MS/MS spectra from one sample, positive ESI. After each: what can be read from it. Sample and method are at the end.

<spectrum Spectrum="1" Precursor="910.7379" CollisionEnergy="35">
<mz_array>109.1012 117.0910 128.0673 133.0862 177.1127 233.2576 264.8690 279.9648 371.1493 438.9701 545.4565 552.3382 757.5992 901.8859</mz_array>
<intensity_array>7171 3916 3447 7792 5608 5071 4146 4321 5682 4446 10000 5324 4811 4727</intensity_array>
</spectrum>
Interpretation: By mass alone: 117.0910 C6H13O2+, 109.1012 C8H13+. The spectrum may be mixed. RT 4.9 min.

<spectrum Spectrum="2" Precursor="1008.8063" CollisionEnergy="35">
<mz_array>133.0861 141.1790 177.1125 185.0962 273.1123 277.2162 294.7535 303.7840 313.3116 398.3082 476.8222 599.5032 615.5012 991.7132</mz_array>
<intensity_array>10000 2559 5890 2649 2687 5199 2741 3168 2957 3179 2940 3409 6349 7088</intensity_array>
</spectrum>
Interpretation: No confident match or formula. The spectrum may be mixed. RT 4.9 min.

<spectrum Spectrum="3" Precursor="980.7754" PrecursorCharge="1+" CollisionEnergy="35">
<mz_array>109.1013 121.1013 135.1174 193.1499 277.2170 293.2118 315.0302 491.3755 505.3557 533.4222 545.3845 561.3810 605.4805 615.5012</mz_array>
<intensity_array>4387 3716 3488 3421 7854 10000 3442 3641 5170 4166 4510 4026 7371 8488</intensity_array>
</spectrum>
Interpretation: By mass alone: 135.1174 C10H15+, 121.1013 C9H13+, 109.1013 C8H13+. RT 4.9 min.

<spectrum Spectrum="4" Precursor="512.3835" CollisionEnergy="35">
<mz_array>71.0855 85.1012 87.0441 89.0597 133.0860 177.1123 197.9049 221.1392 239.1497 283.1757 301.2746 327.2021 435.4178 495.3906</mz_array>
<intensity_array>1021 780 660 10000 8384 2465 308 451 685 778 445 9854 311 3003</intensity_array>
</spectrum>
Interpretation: By mass alone: 89.0597 C4H9O2+, 87.0441 C4H7O2+, 85.1012 C6H13+, 71.0855 C5H11+. RT 5.0 min.

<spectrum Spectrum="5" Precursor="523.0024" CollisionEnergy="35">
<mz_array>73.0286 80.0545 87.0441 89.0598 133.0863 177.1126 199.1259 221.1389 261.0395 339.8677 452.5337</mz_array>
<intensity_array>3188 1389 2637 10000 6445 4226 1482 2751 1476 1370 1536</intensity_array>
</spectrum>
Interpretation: By mass alone: 89.0598 C4H9O2+, 87.0441 C4H7O2+, 73.0286 C3H5O2+. RT 5.0 min.

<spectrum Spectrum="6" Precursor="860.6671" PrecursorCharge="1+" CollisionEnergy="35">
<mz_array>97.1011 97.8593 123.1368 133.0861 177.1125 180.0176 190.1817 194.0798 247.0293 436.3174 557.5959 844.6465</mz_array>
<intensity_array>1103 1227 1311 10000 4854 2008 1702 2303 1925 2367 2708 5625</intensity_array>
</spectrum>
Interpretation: By mass alone: 97.1011 C7H13+. RT 5.0 min.

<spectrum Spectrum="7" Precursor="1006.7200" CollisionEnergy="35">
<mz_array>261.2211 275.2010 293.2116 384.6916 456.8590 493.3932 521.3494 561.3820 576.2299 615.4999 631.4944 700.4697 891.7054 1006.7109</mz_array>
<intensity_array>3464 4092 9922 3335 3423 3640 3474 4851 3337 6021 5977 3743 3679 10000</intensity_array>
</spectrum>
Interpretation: No annotation. RT 5.1 min.

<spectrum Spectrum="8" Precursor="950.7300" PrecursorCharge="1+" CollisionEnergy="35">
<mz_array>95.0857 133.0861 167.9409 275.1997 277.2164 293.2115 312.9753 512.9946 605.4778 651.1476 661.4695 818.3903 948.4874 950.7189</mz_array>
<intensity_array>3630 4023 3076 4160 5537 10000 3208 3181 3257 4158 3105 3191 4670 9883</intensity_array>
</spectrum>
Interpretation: By mass alone: 95.0857 C7H11+. RT 5.1 min.

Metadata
Organism or sample type: Homo sapiens
Instrument: Obitrap ID-X Tribrid
Method: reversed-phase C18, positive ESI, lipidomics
Time: 2-10 days (fresh, pre-placement)
Decomposition stage: Fresh
Clinical group: deceased body donor
Material: tibial bone
Title: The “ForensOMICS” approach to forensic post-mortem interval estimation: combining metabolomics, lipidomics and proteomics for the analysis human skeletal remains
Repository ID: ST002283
